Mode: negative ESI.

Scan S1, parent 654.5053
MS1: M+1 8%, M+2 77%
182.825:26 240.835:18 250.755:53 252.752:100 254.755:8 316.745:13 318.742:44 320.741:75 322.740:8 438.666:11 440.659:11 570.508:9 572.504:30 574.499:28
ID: Reads as inorganic or metal-containing ion. Estimated probability 0.80. RT 6.2 min.

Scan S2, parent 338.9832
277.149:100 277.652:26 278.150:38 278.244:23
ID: Reads as multiply charged ion. This ion alone may not settle the call. Estimated probability 0.90. RT 7.1 min.

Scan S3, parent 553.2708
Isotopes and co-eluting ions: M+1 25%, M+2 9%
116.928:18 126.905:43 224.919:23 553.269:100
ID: Composition C25H45O11S-; not identified further. This scan alone may not settle the call. RT 6.8 min.

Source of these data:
Organism: Asparagopsis taxiformis
Acquired on: Bruker timsTOF
Preparation in this study: Freeze-dried biomass extracted with DCM:MeOH 2:1, fractionated by VLC (B', D', F', H', I'); Kinetex C18 reversed phase, water/acetonitrile with formic acid gradient, timsTOF Pro 2, negative ESI, DDA.
Run details: extract: crude extract; time: Spring; sampling year: 2022; material: gametophyte thalli; site: Shikmona
Project: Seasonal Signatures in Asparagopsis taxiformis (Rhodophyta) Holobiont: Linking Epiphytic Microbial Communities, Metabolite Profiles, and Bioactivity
